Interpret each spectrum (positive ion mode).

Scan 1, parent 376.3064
71.050:452[C4H7O+] 71.086:90[C5H11+] 79.055:72[C6H7+] 81.070:280[C6H9+] 83.086:95[C6H11+] 93.070:91[C7H9+] 95.086:89[C7H11+] 97.101:187[C7H13+] 99.080:98[C6H11O+] 107.086:99[C8H11+] 109.101:682[C8H13+] 111.081:47[C7H11O+] 119.086:82[C9H11+] 123.117:59[C9H15+] 125.096:215[C8H13O+] 135.080:45[C9H11O+] 135.117:74[C10H15+] 137.096:69[C9H13O+] 151.112:40[C10H15O+] 155.107:385[C9H15O2+] 155.143:135[C10H19O+] 173.118:999[C9H17O3+] 187.133:728[C10H19O3+] 203.128:191[C10H19O4+] 241.179:41 277.216:201[C18H29O2+ (loss of C2H13NO3)] 291.231:50[C19H31O2+ (loss of CH11NO3)] 309.244:50[C19H33O3+ (loss of CH9NO2)]
Result: Ion C20H42NO5+, likely [M+NH4]+ of C20H38O5; structure open. Class: Fatty Acyls. Confidence 0.88. Retention time: 11.6 min.

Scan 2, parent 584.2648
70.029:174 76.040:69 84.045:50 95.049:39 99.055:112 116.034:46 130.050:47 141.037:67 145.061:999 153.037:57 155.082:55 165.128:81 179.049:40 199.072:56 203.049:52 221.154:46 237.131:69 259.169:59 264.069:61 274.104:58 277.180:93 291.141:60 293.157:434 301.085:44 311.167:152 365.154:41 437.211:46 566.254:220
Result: Precursor loses H2O to 566.254. Small ions: 165.128 C11H17O+, 155.082 C7H11N2O2+, 145.061 C5H9N2O3+, 99.055 C4H7N2O+, 76.040 C2H6NO2+, 70.029 C3H4NO+. Ranked ion formulas (unconfirmed): C28H38N7O5S+ (100% of fragment height). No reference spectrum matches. Retention time: 11.6 min.

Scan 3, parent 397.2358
79.055:274[C6H7+] 81.070:999[C6H9+] 83.050:190[C5H7O+] 83.086:319[C6H11+] 91.054:263[C7H7+] 93.070:311[C7H9+] 95.086:695[C7H11+] 97.065:198[C6H9O+] 97.101:719[C7H13+] 105.070:294[C8H9+] 107.086:385[C8H11+] 109.101:423[C8H13+] 119.086:398[C9H11+] 121.102:312[C9H13+] 123.081:269[C8H11O+] 125.096:363[C8H13O+] 133.065:403[C9H9O+] 133.101:334[C10H13+] 147.117:237[C11H15+] 161.133:235[C12H17+] 183.062:194 190.920:196 209.077:233 209.115:259 229.076:394 291.171:350 336.229:407 376.755:823
Result: Ion C20H38KO5+, likely [M+K]+ of C20H38O5; structure open. Another ion of the same compound would help confirm this. Confidence 0.76. Retention time: 11.6 min.

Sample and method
Organism: Solanum lycopersicum
MS platform: Q Exactive
Preparation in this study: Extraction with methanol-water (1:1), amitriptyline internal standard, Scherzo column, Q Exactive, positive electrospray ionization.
This injection: material: Mesocarp; method: Scherzo column, positive ESI, Q Exactive; extract: methanol-water (1:1)
Title: Tomato Endophyte Positive Mode
